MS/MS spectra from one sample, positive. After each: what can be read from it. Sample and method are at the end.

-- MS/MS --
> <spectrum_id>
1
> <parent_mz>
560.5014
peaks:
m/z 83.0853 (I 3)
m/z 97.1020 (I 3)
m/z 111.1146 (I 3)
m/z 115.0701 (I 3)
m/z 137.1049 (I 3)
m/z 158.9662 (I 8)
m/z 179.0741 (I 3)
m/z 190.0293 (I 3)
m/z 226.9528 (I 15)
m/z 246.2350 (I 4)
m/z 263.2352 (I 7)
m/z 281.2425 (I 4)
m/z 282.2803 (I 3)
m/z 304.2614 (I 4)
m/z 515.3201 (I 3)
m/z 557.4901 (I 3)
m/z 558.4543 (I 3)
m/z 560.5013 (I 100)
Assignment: Tentative composition C36H66NO3+. A better scan would help confirm this. Retention time: 9.7 min.

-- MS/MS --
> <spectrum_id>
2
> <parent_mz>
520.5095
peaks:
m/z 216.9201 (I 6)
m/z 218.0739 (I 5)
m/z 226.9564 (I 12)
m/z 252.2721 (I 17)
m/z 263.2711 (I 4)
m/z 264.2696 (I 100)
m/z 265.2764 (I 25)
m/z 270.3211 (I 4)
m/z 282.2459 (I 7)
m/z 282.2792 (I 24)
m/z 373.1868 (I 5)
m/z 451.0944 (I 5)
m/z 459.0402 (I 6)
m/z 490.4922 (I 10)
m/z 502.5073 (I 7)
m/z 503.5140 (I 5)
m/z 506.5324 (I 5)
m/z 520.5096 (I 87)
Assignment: Composition C34H66NO2+; not identified further. Retention time: 9.7 min.

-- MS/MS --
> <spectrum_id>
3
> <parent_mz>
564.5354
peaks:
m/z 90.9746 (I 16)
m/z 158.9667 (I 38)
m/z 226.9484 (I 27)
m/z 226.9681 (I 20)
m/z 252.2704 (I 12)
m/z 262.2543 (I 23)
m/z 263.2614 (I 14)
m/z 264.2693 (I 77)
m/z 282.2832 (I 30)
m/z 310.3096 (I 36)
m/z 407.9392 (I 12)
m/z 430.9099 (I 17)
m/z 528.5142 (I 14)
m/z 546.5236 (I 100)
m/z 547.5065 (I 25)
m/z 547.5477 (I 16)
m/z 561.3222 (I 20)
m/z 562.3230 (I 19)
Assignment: Likely formula C36H69NO3 ([M+H]+, ion C36H70NO3+). Retention time: 9.8 min.

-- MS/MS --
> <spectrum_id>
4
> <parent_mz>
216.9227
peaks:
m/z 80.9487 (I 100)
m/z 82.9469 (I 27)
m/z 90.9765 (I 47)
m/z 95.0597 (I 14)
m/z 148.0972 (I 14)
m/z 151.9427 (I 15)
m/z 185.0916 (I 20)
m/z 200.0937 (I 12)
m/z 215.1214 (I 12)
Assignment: Probably not a sample metabolite as such: salt cluster ion, C2O2ClF3Na3+. Confidence 0.97. Retention time: 9.8 min.

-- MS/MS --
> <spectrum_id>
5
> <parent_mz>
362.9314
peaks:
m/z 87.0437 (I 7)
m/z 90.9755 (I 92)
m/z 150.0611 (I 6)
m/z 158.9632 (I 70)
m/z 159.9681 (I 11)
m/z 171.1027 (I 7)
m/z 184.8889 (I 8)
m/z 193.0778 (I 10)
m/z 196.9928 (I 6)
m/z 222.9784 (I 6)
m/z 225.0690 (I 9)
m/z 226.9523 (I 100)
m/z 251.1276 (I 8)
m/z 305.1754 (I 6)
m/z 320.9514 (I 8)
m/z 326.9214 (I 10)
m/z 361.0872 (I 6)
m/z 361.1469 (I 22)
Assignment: Likely inorganic or metal-containing ion. Confidence 0.80. Retention time: 9.8 min.

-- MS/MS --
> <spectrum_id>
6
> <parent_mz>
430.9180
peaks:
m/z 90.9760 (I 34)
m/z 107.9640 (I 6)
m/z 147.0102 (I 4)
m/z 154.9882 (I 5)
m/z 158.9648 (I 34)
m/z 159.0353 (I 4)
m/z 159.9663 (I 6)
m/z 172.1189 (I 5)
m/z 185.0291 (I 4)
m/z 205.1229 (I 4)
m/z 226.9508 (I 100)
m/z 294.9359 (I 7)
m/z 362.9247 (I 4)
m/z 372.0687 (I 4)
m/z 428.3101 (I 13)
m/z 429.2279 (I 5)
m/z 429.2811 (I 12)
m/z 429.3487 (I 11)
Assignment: Likely inorganic or metal-containing ion. Confidence 0.80. Retention time: 9.8 min.

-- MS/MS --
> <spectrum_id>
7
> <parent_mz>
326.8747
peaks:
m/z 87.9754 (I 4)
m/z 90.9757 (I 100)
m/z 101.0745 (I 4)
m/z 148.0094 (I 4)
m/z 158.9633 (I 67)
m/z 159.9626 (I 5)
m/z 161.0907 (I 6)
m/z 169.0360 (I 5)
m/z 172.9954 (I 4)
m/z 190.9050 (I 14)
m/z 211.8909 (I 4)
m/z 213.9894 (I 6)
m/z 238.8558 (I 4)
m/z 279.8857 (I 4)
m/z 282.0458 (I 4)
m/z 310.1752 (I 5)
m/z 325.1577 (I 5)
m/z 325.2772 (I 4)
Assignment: Likely inorganic or metal-containing ion. Confidence 0.80. Retention time: 9.9 min.

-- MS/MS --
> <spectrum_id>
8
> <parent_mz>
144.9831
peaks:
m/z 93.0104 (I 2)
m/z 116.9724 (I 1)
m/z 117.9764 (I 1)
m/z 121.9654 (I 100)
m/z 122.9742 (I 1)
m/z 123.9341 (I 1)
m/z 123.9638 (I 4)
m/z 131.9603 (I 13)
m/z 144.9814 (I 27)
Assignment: Likely inorganic or metal-containing ion. Confidence 0.80. Retention time: 9.9 min.

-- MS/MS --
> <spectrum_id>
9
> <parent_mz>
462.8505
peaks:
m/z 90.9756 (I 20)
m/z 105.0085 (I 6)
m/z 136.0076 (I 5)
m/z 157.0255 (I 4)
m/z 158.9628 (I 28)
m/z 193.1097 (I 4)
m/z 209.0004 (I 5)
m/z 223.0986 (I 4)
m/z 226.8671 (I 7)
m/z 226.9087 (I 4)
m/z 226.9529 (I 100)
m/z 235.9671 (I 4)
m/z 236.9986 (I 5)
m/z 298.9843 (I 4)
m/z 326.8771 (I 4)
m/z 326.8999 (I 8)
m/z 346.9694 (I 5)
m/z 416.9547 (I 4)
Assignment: Probably not a sample metabolite as such: salt cluster ion, C4H8O10Cl2Na6K+. A better scan would help confirm this. Confidence 0.85. Retention time: 9.9 min.

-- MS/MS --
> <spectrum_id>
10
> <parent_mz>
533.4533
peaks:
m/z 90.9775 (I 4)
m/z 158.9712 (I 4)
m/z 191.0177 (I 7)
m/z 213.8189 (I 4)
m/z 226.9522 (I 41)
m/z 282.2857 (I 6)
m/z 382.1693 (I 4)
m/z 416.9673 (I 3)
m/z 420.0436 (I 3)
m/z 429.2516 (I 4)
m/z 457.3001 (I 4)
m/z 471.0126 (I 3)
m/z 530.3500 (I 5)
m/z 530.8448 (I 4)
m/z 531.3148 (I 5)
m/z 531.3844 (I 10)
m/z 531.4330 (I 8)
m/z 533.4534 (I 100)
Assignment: Composition C32H62NaO4+; not identified further. Another ion of the same compound would help confirm this. Retention time: 10.0 min.

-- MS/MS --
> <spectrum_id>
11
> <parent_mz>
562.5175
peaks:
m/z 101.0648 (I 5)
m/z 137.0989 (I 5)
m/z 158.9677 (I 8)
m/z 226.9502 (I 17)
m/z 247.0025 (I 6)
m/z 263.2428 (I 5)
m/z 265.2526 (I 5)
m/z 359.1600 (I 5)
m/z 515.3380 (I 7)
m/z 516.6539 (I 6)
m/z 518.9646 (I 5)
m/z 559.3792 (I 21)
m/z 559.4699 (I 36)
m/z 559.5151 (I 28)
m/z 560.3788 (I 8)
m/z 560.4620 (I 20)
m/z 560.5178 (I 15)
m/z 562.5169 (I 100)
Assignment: Tentative composition C36H68NO3+. A better scan would help confirm this. Retention time: 10.0 min.

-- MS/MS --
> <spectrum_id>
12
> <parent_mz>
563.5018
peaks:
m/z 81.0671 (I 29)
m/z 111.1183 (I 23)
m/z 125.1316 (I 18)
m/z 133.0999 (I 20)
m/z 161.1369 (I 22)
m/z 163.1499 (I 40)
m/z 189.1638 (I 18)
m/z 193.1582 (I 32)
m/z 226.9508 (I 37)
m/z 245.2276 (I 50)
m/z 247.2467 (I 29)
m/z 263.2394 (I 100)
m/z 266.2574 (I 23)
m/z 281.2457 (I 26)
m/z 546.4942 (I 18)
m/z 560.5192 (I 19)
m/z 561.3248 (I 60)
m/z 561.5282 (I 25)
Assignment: Tentative composition C34H68NaO4+. Retention time: 10.1 min.

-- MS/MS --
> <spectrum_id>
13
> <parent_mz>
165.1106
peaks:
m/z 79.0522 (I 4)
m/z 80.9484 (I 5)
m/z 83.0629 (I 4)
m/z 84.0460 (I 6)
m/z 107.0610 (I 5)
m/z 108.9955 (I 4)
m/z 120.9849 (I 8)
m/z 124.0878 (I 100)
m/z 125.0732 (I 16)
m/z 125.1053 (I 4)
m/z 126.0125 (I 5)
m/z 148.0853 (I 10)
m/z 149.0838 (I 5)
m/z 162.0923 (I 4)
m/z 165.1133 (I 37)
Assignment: Tentative composition C6H14N4Na+. Another ion of the same compound would help confirm this. Retention time: 10.1 min.

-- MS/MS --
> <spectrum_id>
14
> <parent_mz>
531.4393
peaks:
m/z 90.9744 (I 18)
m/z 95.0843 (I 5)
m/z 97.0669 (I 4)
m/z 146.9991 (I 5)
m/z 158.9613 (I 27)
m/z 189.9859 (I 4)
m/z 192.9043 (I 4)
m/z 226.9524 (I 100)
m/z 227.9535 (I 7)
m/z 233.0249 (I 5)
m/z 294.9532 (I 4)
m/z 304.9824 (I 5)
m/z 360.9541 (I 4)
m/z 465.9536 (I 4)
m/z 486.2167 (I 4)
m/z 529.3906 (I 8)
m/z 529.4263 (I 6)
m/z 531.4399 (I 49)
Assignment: Tentative composition C32H60NaO4+. Another ion of the same compound would help confirm this. Some main peaks are unassigned, so the spectrum may be mixed. Retention time: 10.1 min.

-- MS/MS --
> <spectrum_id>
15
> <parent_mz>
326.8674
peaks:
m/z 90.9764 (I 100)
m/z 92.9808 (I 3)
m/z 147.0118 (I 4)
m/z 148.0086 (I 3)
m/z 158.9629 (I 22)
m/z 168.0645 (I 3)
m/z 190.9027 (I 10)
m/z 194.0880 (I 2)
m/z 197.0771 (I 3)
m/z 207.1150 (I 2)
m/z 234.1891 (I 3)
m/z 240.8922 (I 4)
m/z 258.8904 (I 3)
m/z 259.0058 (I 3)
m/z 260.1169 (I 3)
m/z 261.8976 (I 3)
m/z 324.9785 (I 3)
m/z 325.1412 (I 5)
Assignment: Likely inorganic or metal-containing ion. Confidence 0.80. Retention time: 10.2 min.

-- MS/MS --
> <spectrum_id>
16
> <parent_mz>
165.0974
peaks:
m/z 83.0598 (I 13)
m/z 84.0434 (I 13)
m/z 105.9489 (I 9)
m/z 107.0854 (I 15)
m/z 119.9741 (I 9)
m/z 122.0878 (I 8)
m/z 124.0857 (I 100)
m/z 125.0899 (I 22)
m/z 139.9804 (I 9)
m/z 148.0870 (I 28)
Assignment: By mass alone: 83.0598 C4H7N2+. Retention time: 10.2 min.

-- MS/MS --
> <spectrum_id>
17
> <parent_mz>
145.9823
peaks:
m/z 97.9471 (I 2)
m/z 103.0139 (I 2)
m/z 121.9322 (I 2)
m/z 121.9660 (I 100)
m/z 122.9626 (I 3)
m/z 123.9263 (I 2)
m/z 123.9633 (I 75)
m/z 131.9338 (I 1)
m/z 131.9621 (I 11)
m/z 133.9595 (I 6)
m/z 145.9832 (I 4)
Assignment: Likely inorganic or metal-containing ion. Confidence 0.80. Retention time: 10.2 min.

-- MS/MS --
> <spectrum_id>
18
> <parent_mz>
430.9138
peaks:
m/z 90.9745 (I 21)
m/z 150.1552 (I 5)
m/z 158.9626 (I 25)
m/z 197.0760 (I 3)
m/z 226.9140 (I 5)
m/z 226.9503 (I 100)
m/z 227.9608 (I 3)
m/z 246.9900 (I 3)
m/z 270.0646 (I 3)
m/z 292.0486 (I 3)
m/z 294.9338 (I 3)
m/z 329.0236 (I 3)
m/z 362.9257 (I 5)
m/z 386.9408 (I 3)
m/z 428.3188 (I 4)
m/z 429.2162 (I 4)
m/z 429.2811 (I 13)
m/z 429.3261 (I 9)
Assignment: Likely inorganic or metal-containing ion. Confidence 0.80. Retention time: 10.2 min.

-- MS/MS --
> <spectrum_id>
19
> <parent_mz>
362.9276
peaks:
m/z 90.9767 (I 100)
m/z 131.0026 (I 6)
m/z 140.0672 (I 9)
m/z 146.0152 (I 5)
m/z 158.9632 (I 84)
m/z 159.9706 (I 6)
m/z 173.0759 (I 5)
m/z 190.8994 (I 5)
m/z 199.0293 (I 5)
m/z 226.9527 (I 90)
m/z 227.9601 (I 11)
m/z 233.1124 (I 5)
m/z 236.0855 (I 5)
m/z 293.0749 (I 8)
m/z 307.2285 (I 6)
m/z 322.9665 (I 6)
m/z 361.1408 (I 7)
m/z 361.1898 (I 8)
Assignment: Likely inorganic or metal-containing ion. Confidence 0.80. Retention time: 10.2 min.

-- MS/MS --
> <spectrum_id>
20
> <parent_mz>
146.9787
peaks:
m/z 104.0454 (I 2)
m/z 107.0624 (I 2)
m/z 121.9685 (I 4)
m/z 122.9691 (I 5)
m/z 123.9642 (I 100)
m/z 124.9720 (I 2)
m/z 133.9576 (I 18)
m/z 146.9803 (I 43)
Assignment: Likely inorganic or metal-containing ion. Confidence 0.80. Retention time: 10.3 min.

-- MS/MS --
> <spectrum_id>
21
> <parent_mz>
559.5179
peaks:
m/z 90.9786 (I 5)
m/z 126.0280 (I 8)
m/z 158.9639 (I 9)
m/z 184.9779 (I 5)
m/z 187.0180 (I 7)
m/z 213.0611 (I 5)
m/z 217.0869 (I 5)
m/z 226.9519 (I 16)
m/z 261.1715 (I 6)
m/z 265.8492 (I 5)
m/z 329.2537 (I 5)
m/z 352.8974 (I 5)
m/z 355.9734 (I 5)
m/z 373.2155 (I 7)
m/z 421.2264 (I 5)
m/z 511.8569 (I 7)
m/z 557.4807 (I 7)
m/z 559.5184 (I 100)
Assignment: Tentative composition C34H68N2NaO2+. Another ion of the same compound would help confirm this. Retention time: 10.3 min.

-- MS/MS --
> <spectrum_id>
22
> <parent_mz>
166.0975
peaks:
m/z 83.0567 (I 7)
m/z 124.0549 (I 5)
m/z 124.0871 (I 77) (C6H10N3+ (C2H2O lost))
m/z 125.0143 (I 4)
m/z 125.0888 (I 15)
m/z 148.0859 (I 9) (C8H10N3+ (H2O lost))
m/z 149.0594 (I 7)
m/z 166.0968 (I 100) (C8H12N3O+ precursor)
Assignment: Likely formula C8H11N3O ([M+H]+, ion C8H12N3O+). A better scan would help confirm this. Confidence 0.93. Retention time: 10.3 min.

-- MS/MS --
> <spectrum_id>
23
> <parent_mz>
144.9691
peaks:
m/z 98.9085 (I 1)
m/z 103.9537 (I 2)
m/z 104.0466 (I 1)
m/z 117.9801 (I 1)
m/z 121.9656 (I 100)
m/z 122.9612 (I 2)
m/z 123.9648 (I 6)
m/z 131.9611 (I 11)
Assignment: Likely inorganic or metal-containing ion. Confidence 0.80. Retention time: 10.3 min.

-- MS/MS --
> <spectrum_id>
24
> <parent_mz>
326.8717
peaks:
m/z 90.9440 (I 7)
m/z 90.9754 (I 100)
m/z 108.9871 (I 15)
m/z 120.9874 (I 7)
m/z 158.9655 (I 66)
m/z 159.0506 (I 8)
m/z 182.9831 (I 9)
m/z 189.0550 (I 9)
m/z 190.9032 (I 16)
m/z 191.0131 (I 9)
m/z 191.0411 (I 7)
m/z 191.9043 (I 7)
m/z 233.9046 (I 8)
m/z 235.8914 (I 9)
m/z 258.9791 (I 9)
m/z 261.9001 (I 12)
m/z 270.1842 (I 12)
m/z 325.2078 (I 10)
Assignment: Likely inorganic or metal-containing ion. Confidence 0.65. Retention time: 10.3 min.

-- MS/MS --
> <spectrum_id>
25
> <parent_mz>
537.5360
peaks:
m/z 147.0048 (I 1)
m/z 169.0372 (I 1)
m/z 191.8233 (I 1)
m/z 211.0385 (I 1)
m/z 226.9674 (I 1)
m/z 239.2388 (I 1)
m/z 254.2434 (I 1)
m/z 281.2967 (I 20)
m/z 282.1926 (I 2)
m/z 282.2797 (I 100) (C18H36NO+)
m/z 283.2840 (I 16)
m/z 284.2888 (I 2)
m/z 299.3039 (I 16)
m/z 300.3089 (I 4)
m/z 310.3239 (I 2)
m/z 311.3246 (I 2)
m/z 472.2239 (I 1)
m/z 537.5380 (I 54) (C34H69N2O2+ precursor)
Assignment: [M+H]+ of C34H68N2O2; a weak lead is N-[2-(hexadecanoylamino)ethyl]hexadecanamide, CCCCCCCCCCCCCCCC(=O)NCCNC(=O)CCCCCCCCCCCCCCC or something close to it. Likely class: Fatty Acyls. A better scan would help confirm this. Confidence 0.59. Retention time: 10.4 min.
Possible structures for C34H68N2O2 [M+H]+ (probability): N-[2-(hexadecanoylamino)ethyl]hexadecanamide, CCCCCCCCCCCCCCCC(=O)NCCNC(=O)CCCCCCCCCCCCCCC, p=59%; not listed, p=41%

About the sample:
Source: Homo sapiens
MS platform: impact
Method: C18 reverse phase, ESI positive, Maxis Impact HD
Extract: ethanol-water (9:1)
Material: feces
Time: day 12
Clinical group: healthy
Project: Malawi Legume Study
Keywords: Stool, metabolomics
